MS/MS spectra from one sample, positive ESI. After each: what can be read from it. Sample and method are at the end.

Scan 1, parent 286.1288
71.0866 (4)(C5H11+) 73.0658 (11)(C4H9O+) 87.0448 (3) 90.0558 (7)(C3H8NO2+) 101.0604 (9)(C5H9O2+) 115.0394 (5)(C5H7O3+) 115.0758 (38)(C6H11O2+) 126.0555 (25)(C6H8NO2+) 153.1276 (4)(C10H17O+) 172.0604 (6)(C7H10NO4+) 196.0608 (100)(C9H10NO4+ loss of C4H10O2) 197.0643 (11) 199.1124 (3) 214.0712 (25)(C9H12NO5+ loss of C4H8O) 215.0746 (3) 227.1073 (5) 255.1016 (5) 268.1181 (4)
Likely formula C13H19NO6 ([M+H]+, ion C13H20NO6+). Confidence 0.83. RT = 7.0 min

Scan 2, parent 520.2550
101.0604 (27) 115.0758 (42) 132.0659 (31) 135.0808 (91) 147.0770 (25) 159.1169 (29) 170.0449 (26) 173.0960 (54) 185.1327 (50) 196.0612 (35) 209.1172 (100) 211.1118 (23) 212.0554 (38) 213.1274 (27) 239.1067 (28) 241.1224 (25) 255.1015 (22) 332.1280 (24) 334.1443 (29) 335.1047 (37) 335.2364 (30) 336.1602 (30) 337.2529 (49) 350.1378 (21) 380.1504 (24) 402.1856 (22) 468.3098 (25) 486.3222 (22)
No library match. No confident formula. By mass alone: 159.1169 C12H15+, 147.0770 C5H11N2O3+, 135.0808 C9H11O+, 132.0659 C5H10NO3+, 115.0758 C6H11O2+, 101.0604 C5H9O2+. RT = 7.0 min

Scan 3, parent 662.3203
84.0816 (100)(C5H10N+) 85.0849 (5) 120.0812 (9)(C8H10N+) 125.0604 (6)(C7H9O2+) 140.0711 (6)(C7H10NO2+) 144.1020 (5)(C7H14NO2+) 146.0604 (12)(C9H8NO+) 153.0548 (18)(C8H9O3+) 173.0712 (6)(C10H9N2O+) 174.0554 (15)(C10H8NO2+) 199.1098 (4) 218.0937 (4)(C11H12N3O2+) 227.1077 (4)(C15H15O2+) 242.1172 (6) 255.1019 (10)(C16H15O3+) 255.1707 (12)(C13H23N2O3+) 259.1432 (6) 283.1663 (4)(C14H23N2O4+) 287.1277 (4) 293.1501 (15)(C15H21N2O4+) 302.1304 (5)(C19H16N3O+) 303.1128 (4) 310.1770 (10)(C15H24N3O4+) 320.1396 (64)(C19H18N3O2+) 321.1427 (16) 327.1209 (6)(C14H19N2O7+) 334.1437 (5) 348.1346 (23)(C20H18N3O3+)
Best ion formula, uncertain: C35H44N5O8+. Confidence 0.79. RT = 7.0 min

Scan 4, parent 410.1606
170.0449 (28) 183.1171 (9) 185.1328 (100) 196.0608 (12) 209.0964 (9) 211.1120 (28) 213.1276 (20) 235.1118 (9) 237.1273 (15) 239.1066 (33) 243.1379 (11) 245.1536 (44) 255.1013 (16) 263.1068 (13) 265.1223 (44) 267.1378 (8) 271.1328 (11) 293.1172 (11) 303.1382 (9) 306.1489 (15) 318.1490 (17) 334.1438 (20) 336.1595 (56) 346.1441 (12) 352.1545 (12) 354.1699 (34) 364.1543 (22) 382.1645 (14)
Probably not a sample metabolite as such: calcium adduct ion, CaC17H28N3O6+. Confidence 0.60. RT = 7.0 min

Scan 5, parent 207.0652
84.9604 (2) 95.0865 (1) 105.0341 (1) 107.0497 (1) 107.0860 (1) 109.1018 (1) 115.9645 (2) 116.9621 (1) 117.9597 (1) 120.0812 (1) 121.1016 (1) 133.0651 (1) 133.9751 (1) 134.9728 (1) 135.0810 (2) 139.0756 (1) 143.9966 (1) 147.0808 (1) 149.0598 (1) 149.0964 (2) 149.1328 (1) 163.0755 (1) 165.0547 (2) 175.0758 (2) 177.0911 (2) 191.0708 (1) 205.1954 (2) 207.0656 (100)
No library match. No confident formula. Precursor loses C2H2O to 165.0547, CO2 to 163.0755, C2H2O3 to 133.0651. By mass alone: 135.0810 C9H11O+, 107.0860 C8H11+, 107.0497 C7H7O+, 95.0865 C7H11+. RT = 7.1 min

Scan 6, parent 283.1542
57.0346 (7)(C3H5O+) 69.0708 (4) 73.0658 (5)(C4H9O+) 75.0451 (16)(C3H7O2+) 81.0708 (5)(C6H9+) 83.0501 (6)(C5H7O+) 89.0607 (4)(C4H9O2+) 93.0705 (4) 95.0867 (5)(C7H11+) 101.0605 (5)(C5H9O2+) 105.0705 (11)(C8H9+) 107.0497 (5)(C7H7O+) 107.0861 (5)(C8H11+) 109.1015 (3) 115.0759 (6)(C6H11O2+) 121.1020 (5)(C9H13+) 130.0657 (7) 135.0809 (100)(C9H11O+) 135.1168 (4) 136.0842 (11) 139.0393 (4) 141.0553 (5)(C7H9O3+) 149.0812 (5)(C6H13O4+) 161.0596 (4) 161.0963 (4) 173.0963 (14)(C12H13O+) 219.0163 (3) 283.1558 (6)(C15H23O5+ precursor)
Likely formula C15H22O5 ([M+H]+, ion C15H23O5+). Confidence 0.80. RT = 7.1 min

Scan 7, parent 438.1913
73.0656 (15)(C4H9O+) 85.0293 (19)(C4H5O2+) 101.0604 (30)(C5H9O2+) 105.0706 (15)(C8H9+) 115.0758 (33)(C6H11O2+) 117.0551 (48)(C5H9O3+) 121.0652 (20)(C8H9O+) 135.0808 (26)(C9H11O+) 139.0756 (16)(C8H11O2+) 151.0390 (34)(C8H7O3+) 153.0547 (16)(C8H9O3+) 179.0341 (28)(C9H7O4+) 205.0136 (61) 247.1109 (15) 253.1215 (17) 263.0549 (55)(C13H11O6+) 265.1221 (16)(C18H17O2+) 290.1535 (15)(C17H22O4+•) 300.1390 (45)(C21H18NO+) 301.0706 (18)(C16H13O6+) 301.1437 (20) 318.1489 (100)(C21H20NO2+) 319.1526 (27) 328.1327 (29)(C19H20O5+•) 331.1188 (23)(C18H19O6+) 346.1441 (54)(C22H20NO3+ loss of C3H8O3) 360.1582 (18)(C20H24O6+•) 378.1696 (23)
Best ion formula, uncertain: C25H28NO6+. Confidence 0.59. RT = 7.2 min.
Possible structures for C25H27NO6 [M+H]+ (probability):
COC(=O)C1=C(C)N(c2ccc(OC)cc2)C(C)=C(C(=O)OC)C1c1ccc(OC)cc1 (0.14)
other (0.86)

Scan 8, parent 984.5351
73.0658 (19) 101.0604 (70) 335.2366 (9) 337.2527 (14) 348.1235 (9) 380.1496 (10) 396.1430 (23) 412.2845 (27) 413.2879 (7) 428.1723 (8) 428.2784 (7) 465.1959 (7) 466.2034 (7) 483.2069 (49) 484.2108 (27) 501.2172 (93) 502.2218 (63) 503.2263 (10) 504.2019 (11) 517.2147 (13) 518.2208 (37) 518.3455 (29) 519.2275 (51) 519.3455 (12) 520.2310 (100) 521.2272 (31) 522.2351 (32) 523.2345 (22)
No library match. No confident formula. By mass alone: 101.0604 C5H9O2+, 73.0658 C4H9O+. RT = 7.3 min

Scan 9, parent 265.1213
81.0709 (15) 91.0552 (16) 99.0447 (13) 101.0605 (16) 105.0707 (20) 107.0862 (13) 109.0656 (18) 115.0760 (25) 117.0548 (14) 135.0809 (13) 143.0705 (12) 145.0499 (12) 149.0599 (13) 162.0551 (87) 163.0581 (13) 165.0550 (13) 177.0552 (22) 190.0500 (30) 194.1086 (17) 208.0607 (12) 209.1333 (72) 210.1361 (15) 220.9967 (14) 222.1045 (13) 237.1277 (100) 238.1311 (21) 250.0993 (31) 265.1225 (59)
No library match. Tentative formulas, best first: C10H21N2O4S+ 0.69. The first would be C10H20N2O4S as [M+H]+. Under C10H21N2O4S+: main product ions: 237.1277 C9H21N2O3S+, 209.1333 C8H21N2O2S+, 149.0599 C9H9O2+, 145.0499 C6H9O4+, 143.0705 C7H11O3+, 135.0809 C9H11O+, 117.0548 C5H9O3+, 115.0760 C6H11O2+, 109.0656 C7H9O+, 107.0862 C8H11+, 105.0707 C8H9+, 101.0605 C5H9O2+, 99.0447 C5H7O2+, 91.0552 C7H7+, 81.0709 C6H9+. Precursor loses CO to 237.1277. RT = 7.3 min

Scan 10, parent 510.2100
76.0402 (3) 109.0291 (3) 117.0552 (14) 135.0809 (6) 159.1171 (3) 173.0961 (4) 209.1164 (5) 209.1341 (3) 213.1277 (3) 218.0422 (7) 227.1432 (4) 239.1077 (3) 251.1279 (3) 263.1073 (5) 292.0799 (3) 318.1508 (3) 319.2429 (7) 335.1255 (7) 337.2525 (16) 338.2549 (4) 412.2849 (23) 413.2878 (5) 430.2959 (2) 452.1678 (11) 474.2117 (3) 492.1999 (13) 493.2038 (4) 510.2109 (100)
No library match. No confident formula. By mass alone: 159.1171 C12H15+, 135.0809 C9H11O+, 117.0552 C5H9O3+, 109.0291 C6H5O2+, 76.0402 C2H6NO2+. RT = 7.5 min

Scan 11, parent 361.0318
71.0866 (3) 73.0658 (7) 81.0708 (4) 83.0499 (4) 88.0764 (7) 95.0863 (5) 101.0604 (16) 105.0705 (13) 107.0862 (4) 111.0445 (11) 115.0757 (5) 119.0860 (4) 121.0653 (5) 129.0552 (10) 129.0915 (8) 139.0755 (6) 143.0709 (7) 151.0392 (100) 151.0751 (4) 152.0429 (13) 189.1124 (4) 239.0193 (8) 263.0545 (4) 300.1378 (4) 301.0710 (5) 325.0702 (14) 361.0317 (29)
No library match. Tentative formulas, best first: C10H16N2NaO7P2+ 0.09. By mass alone: 143.0709 C7H11O3+, 129.0915 C7H13O2+, 129.0552 C6H9O3+, 121.0653 C8H9O+, 115.0757 C6H11O2+, 111.0445 C6H7O2+, 105.0705 C8H9+, 101.0604 C5H9O2+, 95.0863 C7H11+, 88.0764 C4H10NO+. RT = 7.5 min

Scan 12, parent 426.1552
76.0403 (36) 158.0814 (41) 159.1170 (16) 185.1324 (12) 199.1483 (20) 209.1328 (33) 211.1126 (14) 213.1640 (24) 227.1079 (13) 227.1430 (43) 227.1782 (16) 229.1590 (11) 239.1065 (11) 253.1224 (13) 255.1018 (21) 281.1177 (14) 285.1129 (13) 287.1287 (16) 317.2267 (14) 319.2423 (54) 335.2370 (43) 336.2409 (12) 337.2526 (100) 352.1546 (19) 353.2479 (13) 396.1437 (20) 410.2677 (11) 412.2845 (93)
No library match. No confident formula. By mass alone: 159.1170 C12H15+, 76.0403 C2H6NO2+. RT = 7.5 min

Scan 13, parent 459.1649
105.0706 (7)(C8H9+) 115.0758 (4) 117.0550 (4) 159.0655 (4) 185.1329 (3) 191.0696 (4) 217.0499 (15)(C12H9O4+) 255.0650 (4) 259.0601 (22)(C14H11O5+) 260.0633 (4) 283.0607 (3) 300.0630 (13)(C16H12O6+•) 301.0708 (100)(C16H13O6+) 302.0741 (18) 325.0718 (4) 351.2319 (5) 353.0653 (7) 369.2425 (3) 457.3080 (10)
Likely formula C24H26O9 ([M+H]+, ion C24H27O9+). Confidence 0.77. RT = 7.6 min

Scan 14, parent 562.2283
115.0759 (84)(C6H11O2+) 117.0552 (37)(C5H9O3+) 124.0398 (43)(C6H6NO2+) 130.1593 (62)(C8H20N+) 135.0804 (34)(C9H11O+) 148.0428 (82) 151.0391 (88)(C8H7O3+) 170.0448 (28)(C7H8NO4+) 173.0962 (31)(C12H13O+) 185.1333 (74)(C14H17+) 194.0452 (95)(C9H8NO4+) 196.0609 (26)(C9H10NO4+) 211.1120 (100)(C15H15O+) 213.1278 (57)(C15H17O+) 231.0654 (36)(C13H11O4+) 239.1072 (86)(C16H15O2+) 241.1219 (29) 245.1539 (27)(C16H21O2+) 255.1019 (39)(C16H15O3+) 268.1346 (40)(C17H18NO2+) 277.0709 (50)(C14H13O6+) 318.1495 (54)(C21H20NO2+) 334.1436 (45)(C21H20NO3+) 336.1595 (53)(C21H22NO3+) 337.2532 (34)(C24H33O+) 352.1542 (27)(C21H22NO4+) 364.1534 (44)(C19H24O7+•) 560.2455 (84)
Best ion formula, uncertain: C28H36NO11+. Confidence 0.58. RT = 7.6 min

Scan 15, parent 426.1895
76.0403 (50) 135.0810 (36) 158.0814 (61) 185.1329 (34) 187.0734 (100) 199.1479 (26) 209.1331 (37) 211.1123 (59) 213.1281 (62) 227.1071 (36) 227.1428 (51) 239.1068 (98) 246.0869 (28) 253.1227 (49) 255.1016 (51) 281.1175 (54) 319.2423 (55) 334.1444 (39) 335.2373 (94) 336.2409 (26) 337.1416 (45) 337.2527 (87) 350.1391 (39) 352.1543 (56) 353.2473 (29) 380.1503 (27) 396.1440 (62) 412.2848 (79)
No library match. No confident formula. Precursor loses C2H6O to 380.1503. By mass alone: 135.0810 C9H11O+. RT = 7.7 min

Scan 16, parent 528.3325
101.0606 (16)(C5H9O2+) 115.0757 (12)(C6H11O2+) 117.0551 (100)(C5H9O3+) 136.0397 (15)(C7H6NO2+) 174.0766 (33)(C7H12NO4+) 185.1333 (22)(C14H17+) 209.1332 (13)(C16H17+) 211.1118 (22)(C15H15O+) 213.1274 (14)(C15H17O+) 239.1068 (26)(C16H15O2+) 241.1217 (15) 267.1358 (19) 285.1470 (17) 308.0747 (18) 310.0894 (19) 318.1493 (20) 319.2420 (27)(C24H31+) 336.1602 (24) 337.2521 (51) 338.2544 (16) 346.1437 (13)(C19H22O6+•) 364.1431 (15) 436.1720 (17) 437.1752 (13) 468.2667 (20) 510.2081 (12) 510.3239 (19)(C31H44NO5+ loss of H2O) 526.2437 (19)
Best ion formula, uncertain: C31H46NO6+. Confidence 0.59. RT = 7.8 min

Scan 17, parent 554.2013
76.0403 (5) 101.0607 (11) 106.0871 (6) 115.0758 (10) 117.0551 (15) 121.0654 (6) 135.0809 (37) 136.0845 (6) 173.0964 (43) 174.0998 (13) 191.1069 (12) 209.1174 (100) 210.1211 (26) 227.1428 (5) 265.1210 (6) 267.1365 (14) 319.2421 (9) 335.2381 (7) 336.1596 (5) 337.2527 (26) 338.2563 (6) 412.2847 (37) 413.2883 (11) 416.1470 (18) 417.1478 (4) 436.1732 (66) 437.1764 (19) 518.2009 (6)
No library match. No confident formula. By mass alone: 135.0809 C9H11O+, 121.0654 C8H9O+, 117.0551 C5H9O3+, 115.0758 C6H11O2+, 106.0871 C4H12NO2+, 101.0607 C5H9O2+. RT = 7.8 min

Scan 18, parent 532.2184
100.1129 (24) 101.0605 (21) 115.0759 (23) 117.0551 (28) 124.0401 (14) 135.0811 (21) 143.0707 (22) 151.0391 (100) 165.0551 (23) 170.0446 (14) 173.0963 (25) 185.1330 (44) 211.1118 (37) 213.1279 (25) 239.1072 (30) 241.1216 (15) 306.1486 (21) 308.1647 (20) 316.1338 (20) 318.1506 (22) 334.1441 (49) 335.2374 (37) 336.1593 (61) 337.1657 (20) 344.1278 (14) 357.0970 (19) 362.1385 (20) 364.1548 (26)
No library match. Tentative formulas, best first: C27H34NO10+ 0.45; C28H38NO5S2+ 0.14. By mass alone: 143.0707 C7H11O3+, 135.0811 C9H11O+, 124.0401 C6H6NO2+, 117.0551 C5H9O3+, 115.0759 C6H11O2+, 101.0605 C5H9O2+, 100.1129 C6H14N+. RT = 7.8 min

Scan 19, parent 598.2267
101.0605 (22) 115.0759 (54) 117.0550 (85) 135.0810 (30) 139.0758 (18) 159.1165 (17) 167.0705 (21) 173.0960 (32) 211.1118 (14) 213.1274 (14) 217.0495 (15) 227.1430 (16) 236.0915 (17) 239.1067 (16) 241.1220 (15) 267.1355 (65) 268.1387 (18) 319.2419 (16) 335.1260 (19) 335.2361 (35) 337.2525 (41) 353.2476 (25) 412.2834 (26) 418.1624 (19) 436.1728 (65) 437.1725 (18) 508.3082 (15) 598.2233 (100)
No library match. No confident formula. By mass alone: 135.0810 C9H11O+, 117.0550 C5H9O3+, 115.0759 C6H11O2+, 101.0605 C5H9O2+. RT = 8.0 min

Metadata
Source: Fusarium fujikuroi
MS platform: Q Exactive
Run details: material: culture extract; treatment: conditioned medium of R. solanacearum ΔrmyA mutant (no ralsolamycin); medium: low-nitrogen ICI medium (6 mM NH4NO3)
Dataset: Fusarium
